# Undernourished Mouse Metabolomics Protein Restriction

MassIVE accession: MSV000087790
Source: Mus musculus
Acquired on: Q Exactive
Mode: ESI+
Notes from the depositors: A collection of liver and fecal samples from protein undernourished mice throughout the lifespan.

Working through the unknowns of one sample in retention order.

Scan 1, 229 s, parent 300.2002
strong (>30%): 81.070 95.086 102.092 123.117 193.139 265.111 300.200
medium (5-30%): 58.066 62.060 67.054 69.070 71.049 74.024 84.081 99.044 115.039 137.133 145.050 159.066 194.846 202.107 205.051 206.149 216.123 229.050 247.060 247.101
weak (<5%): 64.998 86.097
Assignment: Small ions: 137.133 C10H17+, 123.117 C9H15+, 102.092 C5H12NO+, 99.044 C5H7O2+, 95.086 C7H11+, 84.081 C5H10N+, 81.070 C6H9+, 74.024 C2H4NO2+, 71.049 C4H7O+, 69.070 C5H9+, 67.054 C5H7+, 62.060 C2H8NO+, 58.066 C3H8N+. Possible markers: 84.081 (lysine or pipecolate immonium).

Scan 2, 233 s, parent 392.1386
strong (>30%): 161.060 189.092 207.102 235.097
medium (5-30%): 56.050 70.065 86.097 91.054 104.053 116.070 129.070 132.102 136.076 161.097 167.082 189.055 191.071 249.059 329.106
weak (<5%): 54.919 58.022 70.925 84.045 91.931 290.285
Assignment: Ion formula probably C16H26NO8S+.
Fragment ions: 329.106 C15H21O6S+ loss of CH5NO2; 249.059 C13H13O3S+; 235.097 C13H15O4+; 207.102 C12H15O3+; 191.071 C11H11O3+; 189.092 C12H13O2+; 189.055 C11H9O3+; 161.097 C11H13O+; 161.060 C10H9O2+; 129.070 C10H9+; 91.054 C7H7+

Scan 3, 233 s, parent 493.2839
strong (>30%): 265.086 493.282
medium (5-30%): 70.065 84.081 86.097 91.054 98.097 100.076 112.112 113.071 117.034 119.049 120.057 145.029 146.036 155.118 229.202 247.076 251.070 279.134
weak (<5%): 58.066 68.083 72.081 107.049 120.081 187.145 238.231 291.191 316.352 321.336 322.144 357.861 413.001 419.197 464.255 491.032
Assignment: Ion C28H37N4O4+, likely [M+H]+ of C28H36N4O4; structure open.
Possible structures for C28H36N4O4 [M+H]+ (probability): 24% O=C1C2c3cc(ccc3OC2c2ccc(O)cc2)C2CC(O)=NCCCN1CCCCNCCCN2; 20% O=C1CC2NCCCNCCCCN(CCCN1)C(=O)C=Cc1ccc(O)c(c1)Oc1ccc2cc1; 6% O=C1CC2NCCCNCCCCN(CCCN1)C(=O)C1c3c(cccc32)OC1c1ccc(O)cc1; 3% O=C1CC2NCCCCNCCCN(CCCN1)C(=O)C1c3cc2ccc3OC1c1ccc(O)cc1; 47% other
Fragment ions: 493.282 C28H37N4O4+ precursor; 464.255 C27H34N3O4+ loss of CH3N; 419.197 C25H27N2O4+ loss of C3H10N2; 322.144 C20H20NO3+; 279.134 C14H19N2O4+; 265.086 C17H13O3+; 251.070 C16H11O3+; 247.076 C17H11O2+; 229.202 C11H25N4O+; 187.145 C9H19N2O2+; 155.118 C8H15N2O+; 146.036 C9H6O2+•; 145.029 C9H5O2+; 120.081 C8H10N+; 120.057 C8H8O+•; 119.049 C8H7O+; 117.034 C8H5O+; 113.071 C5H9N2O+; 112.112 C7H14N+; 107.049 C7H7O+; 100.076 C5H10NO+; 98.097 C6H12N+; 91.054 C7H7+; 86.097 C5H12N+; 84.081 C5H10N+; 72.081 C4H10N+; 70.065 C4H8N+; 58.066 C3H8N+

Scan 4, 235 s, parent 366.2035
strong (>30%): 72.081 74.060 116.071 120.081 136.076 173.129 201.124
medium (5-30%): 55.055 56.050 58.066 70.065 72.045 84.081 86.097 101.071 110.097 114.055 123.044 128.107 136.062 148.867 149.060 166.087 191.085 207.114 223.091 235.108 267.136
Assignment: [M+H]+ of C18H27N3O5; a weak lead is Thr-Val-Phe, CC(C)C(NC(=O)C(N)C(C)O)C(=O)NC(Cc1ccccc1)C(=O)O or something close to it. Likely class: Polypeptides.
Possible structures for C18H27N3O5 [M+H]+ (probability): 26% Val-Thr-Phe, CC(C)C(N)C(=O)NC(C(=O)NC(Cc1ccccc1)C(=O)O)C(C)O; 8% Thr-Val-Phe, CC(C)C(NC(=O)C(N)C(C)O)C(=O)NC(Cc1ccccc1)C(=O)O; 66% other
Fragment ions: 235.108 C12H15N2O3+; 207.114 C11H15N2O2+; 201.124 C9H17N2O3+; 191.085 C15H11+; 173.129 C8H17N2O2+; 166.087 C9H12NO2+; 149.060 C9H9O2+; 136.076 C8H10NO+; 128.107 C7H14NO+; 123.044 C7H7O2+; 120.081 C8H10N+; 116.071 C5H10NO2+; 114.055 C5H8NO2+; 110.097 C7H12N+; 101.071 C4H9N2O+; 86.097 C5H12N+; 84.081 C5H10N+; 74.060 C3H8NO+; 72.081 C4H10N+; 72.045 C3H6NO+; 70.065 C4H8N+; 58.066 C3H8N+; 56.050 C3H6N+; 55.055 C4H7+

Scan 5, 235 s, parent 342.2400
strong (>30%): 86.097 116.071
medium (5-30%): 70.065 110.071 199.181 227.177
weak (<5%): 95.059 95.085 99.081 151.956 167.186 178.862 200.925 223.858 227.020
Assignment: [M+H]+ of C17H31N3O4; a weak lead is Ile-Ile-Pro, CCC(C)C(N)C(=O)NC(C(=O)N1CCCC1C(=O)O)C(C)CC or something close to it.
Possible structures for C17H31N3O4 [M+H]+ (probability): 25% Ile-Ile-Pro, CCC(C)C(N)C(=O)NC(C(=O)N1CCCC1C(=O)O)C(C)CC; 8% Ile-Leu-Pro, CCC(C)C(N)C(=O)NC(CC(C)C)C(=O)N1CCCC1C(=O)O; 5% Leu-Ile-Pro, CCC(C)C(NC(=O)C(N)CC(C)C)C(=O)N1CCCC1C(=O)O; 5% Leu-Leu-Pro, CC(C)CC(N)C(=O)NC(CC(C)C)C(=O)N1CCCC1C(=O)O; 57% other
Fragment ions: 227.177 C12H23N2O2+; 199.181 C11H23N2O+; 116.071 C5H10NO2+; 110.071 C5H8N3+; 86.097 C5H12N+; 70.065 C4H8N+

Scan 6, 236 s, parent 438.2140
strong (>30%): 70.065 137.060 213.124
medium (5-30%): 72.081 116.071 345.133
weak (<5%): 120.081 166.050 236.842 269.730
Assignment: Small ions: 137.060 C8H9O2+, 116.071 C5H10NO2+, 72.081 C4H10N+, 70.065 C4H8N+. Possible markers: 70.065 (proline immonium).

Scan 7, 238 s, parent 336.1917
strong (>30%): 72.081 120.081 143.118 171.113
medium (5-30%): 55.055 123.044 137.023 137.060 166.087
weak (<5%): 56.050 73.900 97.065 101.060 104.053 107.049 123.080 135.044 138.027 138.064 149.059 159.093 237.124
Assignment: [M+H]+ of C17H25N3O4; a weak lead is Ala-Val-Phe, CC(N)C(=O)NC(C(=O)NC(Cc1ccccc1)C(=O)O)C(C)C or something close to it.
Possible structures for C17H25N3O4 [M+H]+ (probability): 25% Ala-Val-Phe, CC(N)C(=O)NC(C(=O)NC(Cc1ccccc1)C(=O)O)C(C)C; 7% Val-Ala-Phe, CC(NC(=O)C(N)C(C)C)C(=O)NC(Cc1ccccc1)C(=O)O; 68% other
Fragment ions: 237.124 C12H17N2O3+ loss of C5H9NO; 171.113 C8H15N2O2+; 166.087 C9H12NO2+; 143.118 C7H15N2O+; 137.060 C8H9O2+; 137.023 C7H5O3+; 123.044 C7H7O2+; 120.081 C8H10N+; 107.049 C7H7O+; 72.081 C4H10N+; 55.055 C4H7+

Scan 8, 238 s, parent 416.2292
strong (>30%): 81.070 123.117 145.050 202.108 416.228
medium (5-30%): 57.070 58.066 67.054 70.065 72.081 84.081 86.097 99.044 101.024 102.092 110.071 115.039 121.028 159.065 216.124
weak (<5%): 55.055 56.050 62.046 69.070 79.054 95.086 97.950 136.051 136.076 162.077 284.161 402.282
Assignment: Ion C20H34NO8+, likely [M+H]+ of C20H33NO8; structure open.
Possible structures for C20H33NO8 [M+H]+ (probability): 18% COC(=O)CCC(=O)OC1CC(C)(C)N(CCOC(=O)CCC(=O)O)C(C)(C)C1 (in silico); 82% other
Fragment ions: 416.228 C20H34NO8+ precursor; 216.124 C10H18NO4+; 202.108 C9H16NO4+; 162.077 C6H12NO4+; 159.065 C7H11O4+; 145.050 C6H9O4+; 136.076 C8H10NO+; 123.117 C9H15+; 121.028 C7H5O2+; 115.039 C5H7O3+; 102.092 C5H12NO+; 101.024 C4H5O3+; 99.044 C5H7O2+; 95.086 C7H11+; 86.097 C5H12N+; 84.081 C5H10N+; 81.070 C6H9+; 79.054 C6H7+; 72.081 C4H10N+; 70.065 C4H8N+; 69.070 C5H9+; 67.054 C5H7+; 58.066 C3H8N+; 57.070 C4H9+; 56.050 C3H6N+; 55.055 C4H7+

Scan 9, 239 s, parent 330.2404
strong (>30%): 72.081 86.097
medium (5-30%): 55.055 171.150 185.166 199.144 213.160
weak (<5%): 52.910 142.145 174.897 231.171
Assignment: [M+H]+ of C16H31N3O4; a weak lead is Val-Val-Ile, CCC(C)C(NC(=O)C(NC(=O)C(N)C(C)C)C(C)C)C(=O)O or something close to it.
Possible structures for C16H31N3O4 [M+H]+ (probability): 21% Val-Val-Ile, CCC(C)C(NC(=O)C(NC(=O)C(N)C(C)C)C(C)C)C(=O)O; 13% Val-Ile-Val, CCC(C)C(NC(=O)C(N)C(C)C)C(=O)NC(C(=O)O)C(C)C; 66% other
Fragment ions: 231.171 C11H23N2O3+ loss of C5H9NO; 213.160 C11H21N2O2+; 199.144 C10H19N2O2+; 185.166 C10H21N2O+; 171.150 C9H19N2O+; 86.097 C5H12N+; 72.081 C4H10N+; 55.055 C4H7+

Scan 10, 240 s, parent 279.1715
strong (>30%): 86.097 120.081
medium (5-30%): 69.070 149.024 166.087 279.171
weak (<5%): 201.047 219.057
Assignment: [M+H]+ of C15H22N2O3; a weak lead is H-Leu-Phe-OH, CC(C)CC(N)C(=O)NC(Cc1ccccc1)C(=O)O or something close to it.
Possible structures for C15H22N2O3 [M+H]+ (probability): 52% H-Leu-Phe-OH, CC(C)CC(N)C(=O)NC(Cc1ccccc1)C(=O)O; 6% H-Ile-Phe, CCC(C)C(N)C(=O)NC(Cc1ccccc1)C(=O)O; 42% other
Fragment ions: 279.171 C15H23N2O3+ precursor; 166.087 C9H12NO2+; 149.024 C8H5O3+; 120.081 C8H10N+; 86.097 C5H12N+; 69.070 C5H9+

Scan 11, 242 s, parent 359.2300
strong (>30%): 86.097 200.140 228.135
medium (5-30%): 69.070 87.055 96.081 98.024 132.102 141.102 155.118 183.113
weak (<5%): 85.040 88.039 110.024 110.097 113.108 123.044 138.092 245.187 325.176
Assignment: [M+H]+ of C16H30N4O5; a weak lead is Asn-Leu-Ile, CCC(C)C(NC(=O)C(CC(C)C)NC(=O)C(N)CC(N)=O)C(=O)O or something close to it.
Fragment ions: 228.135 C10H18N3O3+; 200.140 C9H18N3O2+; 183.113 C9H15N2O2+; 155.118 C8H15N2O+; 141.102 C7H13N2O+; 138.092 C8H12NO+; 132.102 C6H14NO2+; 98.024 C4H4NO2+; 96.081 C6H10N+; 87.055 C3H7N2O+; 86.097 C5H12N+; 69.070 C5H9+

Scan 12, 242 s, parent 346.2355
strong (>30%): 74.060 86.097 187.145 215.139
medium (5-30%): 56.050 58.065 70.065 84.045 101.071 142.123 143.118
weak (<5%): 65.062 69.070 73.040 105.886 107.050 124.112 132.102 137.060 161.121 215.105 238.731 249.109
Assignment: [M+H]+ of C16H31N3O5; a weak lead is Thr-Leu-Ile, CCC(C)C(NC(=O)C(CC(C)C)NC(=O)C(N)C(C)O)C(=O)O or something close to it.
Possible structures for C16H31N3O5 [M+H]+ (probability): 13% Thr-Ile-Ile, CCC(C)C(NC(=O)C(NC(=O)C(N)C(C)O)C(C)CC)C(=O)O; 7% Thr-Ile-Leu, CCC(C)C(NC(=O)C(N)C(C)O)C(=O)NC(CC(C)C)C(=O)O; 5% Thr-Leu-Ile, CCC(C)C(NC(=O)C(CC(C)C)NC(=O)C(N)C(C)O)C(=O)O; 75% other
Fragment ions: 215.139 C10H19N2O3+; 187.145 C9H19N2O2+; 143.118 C7H15N2O+; 142.123 C8H16NO+; 137.060 C8H9O2+; 101.071 C4H9N2O+; 86.097 C5H12N+; 84.045 C4H6NO+; 74.060 C3H8NO+; 70.065 C4H8N+; 69.070 C5H9+; 58.065 C3H8N+; 56.050 C3H6N+

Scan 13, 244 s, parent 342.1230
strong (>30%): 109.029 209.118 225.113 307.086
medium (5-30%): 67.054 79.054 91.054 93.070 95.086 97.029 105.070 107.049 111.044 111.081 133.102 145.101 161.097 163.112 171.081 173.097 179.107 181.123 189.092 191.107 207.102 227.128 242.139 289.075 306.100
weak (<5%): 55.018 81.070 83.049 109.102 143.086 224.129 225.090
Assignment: Ion formula probably C12H24NO8S+. Some main peaks are unassigned, so the spectrum may be mixed.

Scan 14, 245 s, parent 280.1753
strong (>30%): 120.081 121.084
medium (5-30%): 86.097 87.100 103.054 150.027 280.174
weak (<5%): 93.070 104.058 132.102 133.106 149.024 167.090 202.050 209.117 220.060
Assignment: [M+H]+ of C15H22N2O3; a weak lead is H-Ile-Phe, CCC(C)C(N)C(=O)NC(Cc1ccccc1)C(=O)O or something close to it. The selected precursor is its M+1 isotope peak.

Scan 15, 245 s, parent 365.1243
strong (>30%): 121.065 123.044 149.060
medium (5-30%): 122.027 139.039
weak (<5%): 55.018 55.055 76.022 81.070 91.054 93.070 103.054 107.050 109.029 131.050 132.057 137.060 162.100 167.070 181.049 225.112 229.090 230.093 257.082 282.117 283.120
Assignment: Composition C18H21O8+; not identified further. A better scan would help confirm this.
Possible structures for C9H10O4 [2M+H]+ (probability): 10% Syringaldehyde, COc1cc(C=O)cc(OC)c1O; 8% COC1=CC(=O)C(C)=C(OC)C1=O; 6% 4,6-dimethoxy-3-methylcyclohexa-3,5-diene-1,2-dione, COC1=CC(OC)=C(C)C(=O)C1=O; 3% COC1=C(OC)C2OC2(C=O)C=C1; 73% other
Fragment ions: 181.049 C9H9O4+; 167.070 C9H11O3+; 149.060 C9H9O2+; 139.039 C7H7O3+; 123.044 C7H7O2+; 121.065 C8H9O+; 91.054 C7H7+

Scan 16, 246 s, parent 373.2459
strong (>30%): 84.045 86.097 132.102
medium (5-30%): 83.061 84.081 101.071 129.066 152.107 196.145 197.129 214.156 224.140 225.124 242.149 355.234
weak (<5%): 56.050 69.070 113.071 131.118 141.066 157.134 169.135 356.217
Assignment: [M+H]+ of C17H32N4O5; a weak lead is Gln-Leu-Ile, CCC(C)C(NC(=O)C(CC(C)C)NC(=O)C(N)CCC(N)=O)C(=O)O or something close to it.
Possible structures for C17H32N4O5 [M+H]+ (probability): 8% Gln-Ile-Leu, CCC(C)C(NC(=O)C(N)CCC(N)=O)C(=O)NC(CC(C)C)C(=O)O; 5% Gln-Leu-Ile, CCC(C)C(NC(=O)C(CC(C)C)NC(=O)C(N)CCC(N)=O)C(=O)O; 5% Gln-Leu-Leu, CC(C)CC(NC(=O)C(CC(C)C)NC(=O)C(N)CCC(N)=O)C(=O)O; 82% other
Fragment ions: 355.234 C17H31N4O4+ loss of H2O; 225.124 C11H17N2O3+; 224.140 C11H18N3O2+; 214.156 C10H20N3O2+; 197.129 C10H17N2O2+; 196.145 C10H18N3O+; 152.107 C9H14NO+; 141.066 C6H9N2O2+; 132.102 C6H14NO2+; 129.066 C5H9N2O2+; 101.071 C4H9N2O+; 86.097 C5H12N+; 84.081 C5H10N+; 84.045 C4H6NO+; 83.061 C4H7N2+
